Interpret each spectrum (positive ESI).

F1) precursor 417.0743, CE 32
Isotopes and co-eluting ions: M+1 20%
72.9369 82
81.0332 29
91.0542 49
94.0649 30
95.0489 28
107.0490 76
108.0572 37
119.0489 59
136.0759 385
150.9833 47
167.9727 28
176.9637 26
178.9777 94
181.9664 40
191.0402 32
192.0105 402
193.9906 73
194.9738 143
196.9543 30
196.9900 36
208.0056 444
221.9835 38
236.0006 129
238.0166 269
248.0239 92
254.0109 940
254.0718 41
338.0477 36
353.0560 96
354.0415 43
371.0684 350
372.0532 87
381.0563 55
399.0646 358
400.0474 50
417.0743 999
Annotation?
Likely iron adduct ion: FeC18H21N2O6+. Confidence 0.69. It comes off at 97 s.

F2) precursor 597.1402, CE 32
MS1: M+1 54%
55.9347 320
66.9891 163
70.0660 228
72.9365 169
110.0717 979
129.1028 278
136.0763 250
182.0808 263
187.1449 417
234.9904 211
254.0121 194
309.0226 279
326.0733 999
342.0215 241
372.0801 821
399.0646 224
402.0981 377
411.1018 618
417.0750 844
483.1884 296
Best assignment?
Fragments with one fitting formula: 136.0763 C8H10NO+, 129.1028 C6H13N2O+, 110.0717 C5H8N3+. Commonly read as 136.0763 (tyrosine immonium), 110.0717 (histidine immonium), though other structures fit. Formula candidates: C32H23F2N4O4S+, score 0.15. It comes off at 98 s.

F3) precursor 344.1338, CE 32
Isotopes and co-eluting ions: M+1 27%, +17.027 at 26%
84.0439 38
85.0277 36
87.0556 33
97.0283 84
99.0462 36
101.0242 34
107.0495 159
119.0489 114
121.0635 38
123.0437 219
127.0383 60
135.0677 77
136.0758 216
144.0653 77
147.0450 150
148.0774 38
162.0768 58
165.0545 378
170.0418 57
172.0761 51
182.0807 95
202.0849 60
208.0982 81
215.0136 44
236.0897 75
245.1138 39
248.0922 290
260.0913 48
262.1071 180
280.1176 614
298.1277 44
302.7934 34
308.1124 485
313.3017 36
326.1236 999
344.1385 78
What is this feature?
[M+H]+ of C15H21NO8; probably N-Fructosyl tyrosine, O=C(O)C(Cc1ccc(O)cc1)NCC1(O)OC(CO)C(O)C1O or a near isomer. Class: Carboxylic acids and derivatives. Confidence 0.80. It comes off at 99 s.
Candidates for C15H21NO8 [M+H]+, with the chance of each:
- N-(1-deoxy-fructopyranos-1-yl)-tyrosine betaine, O=C(O)C(Cc1ccc(O)cc1)NCC1(O)OCC(O)C(O)C1O, p=0.18
- N-Fructosyl tyrosine, O=C(O)C(Cc1ccc(O)cc1)NCC1(O)OC(CO)C(O)C1O, p=0.17
- O=C(O)C(Cc1ccc(O)cc1)NCC(=O)C(O)C(O)C(O)CO, p=0.03
- something else, p=0.62
Annotated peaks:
- 326.1236 C15H20NO7+ (H2O lost)
- 308.1124 C15H18NO6+ (2 H2O lost)
- 298.1277 C14H20NO6+ (CH2O2 lost)
- 280.1176 C14H18NO5+ (CH2O2 + H2O lost)
- 262.1071 C14H16NO4+ (CH6O4 lost)
- 260.0913 C14H14NO4+ (CH8O4 lost)
- 248.0922 C13H14NO4+ (C2H8O4 lost)
- 182.0807 C9H12NO3+
- 172.0761 C11H10NO+
- 165.0545 C9H9O3+
- 162.0768 C6H12NO4+
- 147.0450 C9H7O2+
- 144.0653 C6H10NO3+
- 136.0758 C8H10NO+
- 127.0383 C6H7O3+
- 123.0437 C7H7O2+
- 119.0489 C8H7O+
- 107.0495 C7H7O+
- 97.0283 C5H5O2+

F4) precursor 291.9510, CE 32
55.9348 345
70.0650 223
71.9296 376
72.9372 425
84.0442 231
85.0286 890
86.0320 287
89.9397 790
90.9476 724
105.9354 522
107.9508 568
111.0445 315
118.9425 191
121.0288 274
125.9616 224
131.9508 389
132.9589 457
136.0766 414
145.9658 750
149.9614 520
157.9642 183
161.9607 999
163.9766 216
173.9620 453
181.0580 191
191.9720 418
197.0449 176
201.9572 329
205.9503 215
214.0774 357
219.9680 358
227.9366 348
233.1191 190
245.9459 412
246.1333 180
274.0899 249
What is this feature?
Reads as inorganic or metal-containing ion. Confidence 0.80. It comes off at 99 s.

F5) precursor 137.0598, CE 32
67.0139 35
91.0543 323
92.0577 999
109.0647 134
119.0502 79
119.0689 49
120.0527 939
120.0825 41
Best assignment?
Likely formula C8H8O2 ([M+H]+, ion C8H9O2+). Much of the strong signal is not assigned to this ion. The spectrum may be mixed. It comes off at 99 s.

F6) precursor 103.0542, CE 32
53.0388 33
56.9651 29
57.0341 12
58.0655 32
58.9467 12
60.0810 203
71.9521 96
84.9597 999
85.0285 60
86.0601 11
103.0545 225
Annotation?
The ion is C8H7+. This scan alone may not settle the call. Much of the strong signal is not assigned to this ion. The spectrum may be mixed. It comes off at 99 s.

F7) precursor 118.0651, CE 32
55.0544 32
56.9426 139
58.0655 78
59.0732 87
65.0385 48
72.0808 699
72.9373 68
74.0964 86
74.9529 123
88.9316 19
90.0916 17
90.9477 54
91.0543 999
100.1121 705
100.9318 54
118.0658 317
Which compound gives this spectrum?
The ion is C8H8N+. The spectrum may be mixed. It comes off at 99 s.

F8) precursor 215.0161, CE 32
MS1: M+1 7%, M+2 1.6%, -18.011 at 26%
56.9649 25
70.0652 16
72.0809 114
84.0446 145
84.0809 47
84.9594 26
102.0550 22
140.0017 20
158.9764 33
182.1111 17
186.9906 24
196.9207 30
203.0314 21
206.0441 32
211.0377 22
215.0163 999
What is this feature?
Reads as inorganic or metal-containing ion. This scan alone may not settle the call. Confidence 0.78. It comes off at 100 s.

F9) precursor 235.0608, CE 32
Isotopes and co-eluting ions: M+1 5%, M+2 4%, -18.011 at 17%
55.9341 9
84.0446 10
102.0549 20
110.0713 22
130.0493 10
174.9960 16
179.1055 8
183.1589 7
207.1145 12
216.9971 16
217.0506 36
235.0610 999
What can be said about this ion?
Mass differences fit H2O to 217.0506. Fragments with one fitting formula: 110.0713 C5H8N3+, 102.0549 C4H8NO2+, 84.0446 C4H6NO+. Commonly read as 110.0713 (histidine immonium), 84.0446 (glutamate or glutamine fragment), though other structures fit. It comes off at 100 s.

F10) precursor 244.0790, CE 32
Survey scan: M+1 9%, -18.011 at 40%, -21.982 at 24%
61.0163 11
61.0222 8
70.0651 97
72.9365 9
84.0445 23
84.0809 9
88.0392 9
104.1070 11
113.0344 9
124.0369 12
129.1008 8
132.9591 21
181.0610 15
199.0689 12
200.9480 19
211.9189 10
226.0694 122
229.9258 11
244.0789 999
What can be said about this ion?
Likely formula C8H15NO6 ([M+Na]+, ion C8H15NNaO6+). This scan alone may not settle the call. Confidence 0.76. It comes off at 100 s.
Annotated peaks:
- 244.0789 precursor
- 226.0694 C8H13NNaO5+ (H2O lost)
- 124.0369 C4H7NNaO2+
- 104.1070 C5H14NO+
- 88.0392 C3H6NO2+
- 84.0809 C5H10N+
- 84.0445 C4H6NO+
- 70.0651 C4H8N+

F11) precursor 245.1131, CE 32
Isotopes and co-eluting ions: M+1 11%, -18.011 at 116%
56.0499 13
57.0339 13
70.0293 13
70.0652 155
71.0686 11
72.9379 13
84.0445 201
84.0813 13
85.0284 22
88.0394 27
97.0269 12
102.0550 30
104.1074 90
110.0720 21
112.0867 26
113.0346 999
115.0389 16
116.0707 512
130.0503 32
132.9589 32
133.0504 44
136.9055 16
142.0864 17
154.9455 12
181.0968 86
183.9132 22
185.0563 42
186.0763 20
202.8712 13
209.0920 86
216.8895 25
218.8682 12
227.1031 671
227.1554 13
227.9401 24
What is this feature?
Tentatively Glu-Pro, NC(CCC(=O)O)C(=O)N1CCCC1C(=O)O or a related isomer (C10H16N2O5, [M+H]+). Class: Carboxylic acids and derivatives. Confidence 0.63. It comes off at 100 s.
Candidates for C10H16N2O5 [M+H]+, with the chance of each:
- Glu-Pro, NC(CCC(=O)O)C(=O)N1CCCC1C(=O)O, p=0.63
- something else, p=0.37
Annotated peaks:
- 227.1031 C10H15N2O4+ (H2O lost)
- 209.0920 C10H13N2O3+ (2 H2O lost)
- 185.0563 C7H9N2O4+ (C3H8O lost)
- 181.0968 C9H13N2O2+ (CH2O2 + H2O lost)
- 133.0504 C5H9O4+
- 116.0707 C5H10NO2+
- 113.0346 C4H5N2O2+
- 104.1074 C5H14NO+
- 84.0445 C4H6NO+
- 70.0652 C4H8N+

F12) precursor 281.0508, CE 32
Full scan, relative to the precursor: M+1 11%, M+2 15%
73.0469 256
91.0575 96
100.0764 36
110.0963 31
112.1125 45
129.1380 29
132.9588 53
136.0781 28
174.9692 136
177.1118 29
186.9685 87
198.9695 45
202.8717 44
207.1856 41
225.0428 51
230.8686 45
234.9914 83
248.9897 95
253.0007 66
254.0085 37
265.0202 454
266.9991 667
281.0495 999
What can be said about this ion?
Reads as siloxane background ion. Confidence 0.95. It comes off at 100 s.

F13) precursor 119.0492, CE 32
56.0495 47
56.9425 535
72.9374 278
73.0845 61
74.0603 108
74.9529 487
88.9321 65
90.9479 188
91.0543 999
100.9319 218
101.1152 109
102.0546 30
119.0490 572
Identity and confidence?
Ion formula probably C8H7O+. Possibly formed in the source. The spectrum may be mixed. It comes off at 101 s.

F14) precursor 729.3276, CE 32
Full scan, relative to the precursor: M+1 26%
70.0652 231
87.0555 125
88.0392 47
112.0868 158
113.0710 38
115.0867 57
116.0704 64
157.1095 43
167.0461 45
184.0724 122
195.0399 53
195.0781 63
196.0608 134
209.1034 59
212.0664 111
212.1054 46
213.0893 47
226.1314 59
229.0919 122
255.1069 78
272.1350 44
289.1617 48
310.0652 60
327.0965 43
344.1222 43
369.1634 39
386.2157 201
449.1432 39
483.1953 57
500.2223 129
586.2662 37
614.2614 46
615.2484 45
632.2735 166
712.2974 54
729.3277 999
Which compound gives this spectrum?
Fragments with one fitting formula: 116.0704 C5H10NO2+, 115.0867 C5H11N2O+, 113.0710 C5H9N2O+, 112.0868 C5H10N3+, 88.0392 C3H6NO2+, 87.0555 C3H7N2O+, 70.0652 C4H8N+. Commonly read as 70.0652 (proline immonium), though other structures fit. It comes off at 102 s.

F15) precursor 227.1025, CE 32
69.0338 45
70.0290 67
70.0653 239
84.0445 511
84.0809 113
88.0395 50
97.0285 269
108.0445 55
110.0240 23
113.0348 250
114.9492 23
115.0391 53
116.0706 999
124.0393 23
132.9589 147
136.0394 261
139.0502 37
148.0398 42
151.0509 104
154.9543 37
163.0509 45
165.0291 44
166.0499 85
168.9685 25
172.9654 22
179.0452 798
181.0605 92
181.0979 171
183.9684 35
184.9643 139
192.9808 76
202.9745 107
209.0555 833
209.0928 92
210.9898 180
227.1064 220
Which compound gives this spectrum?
Tentatively PyroGlu-Pro, O=C1CCC(C(=O)N2CCCC2C(=O)O)N1 or a related isomer (C10H14N2O4, [M+H]+). Class: Carboxylic acids and derivatives. Confidence 0.50. The spectrum may be mixed. It comes off at 103 s.
Annotated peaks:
- 209.0928 C10H13N2O3+ (H2O lost)
- 181.0979 C9H13N2O2+ (CH2O2 lost)
- 181.0605 C8H9N2O3+ (C2H6O lost)
- 179.0452 C8H7N2O3+ (C2H8O lost)
- 166.0499 C8H8NO3+ (C2H7NO lost)
- 165.0291 C7H5N2O3+ (C3H10O lost)
- 163.0509 C8H7N2O2+ (C2H8O2 lost)
- 151.0509 C7H7N2O2+ (C3H8O2 lost)
- 148.0398 C8H6NO2+ (C2H9NO2 lost)
- 136.0394 C7H6NO2+ (C3H9NO2 lost)
- 116.0706 C5H10NO2+
- 113.0348 C4H5N2O2+
- 108.0445 C6H6NO+
- 97.0285 C5H5O2+
- 88.0395 C3H6NO2+
- 84.0809 C5H10N+
- 84.0445 C4H6NO+
- 70.0653 C4H8N+
- 70.0290 C3H4NO+
- 69.0338 C4H5O+

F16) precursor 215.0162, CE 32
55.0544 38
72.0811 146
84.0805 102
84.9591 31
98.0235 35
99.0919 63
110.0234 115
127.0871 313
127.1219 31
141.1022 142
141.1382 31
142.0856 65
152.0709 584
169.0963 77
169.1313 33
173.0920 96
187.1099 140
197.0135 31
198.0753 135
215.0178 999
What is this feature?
Reads as inorganic or metal-containing ion. This scan alone may not settle the call. Confidence 0.78. It comes off at 104 s.

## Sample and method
MS platform: Thermo Q Exactive HF-X Orbitrap
Study design: Pilot study testing the feasibility of untargeted metabolomics on human seminal plasma from a cohort on environmental effects on sperm and development. Samples are grouped by semen quality and live birth outcome, alongside NIST plasma reference material and pooled QC samples.
Preparation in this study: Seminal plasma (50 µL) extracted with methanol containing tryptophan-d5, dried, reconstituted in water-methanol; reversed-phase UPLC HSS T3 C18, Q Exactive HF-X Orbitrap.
Run type: pooled QC
Run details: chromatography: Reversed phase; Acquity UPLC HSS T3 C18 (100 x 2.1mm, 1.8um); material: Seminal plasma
Data set: Sperm Environmental Epigenetics and Development Study (SEEDS)
Repository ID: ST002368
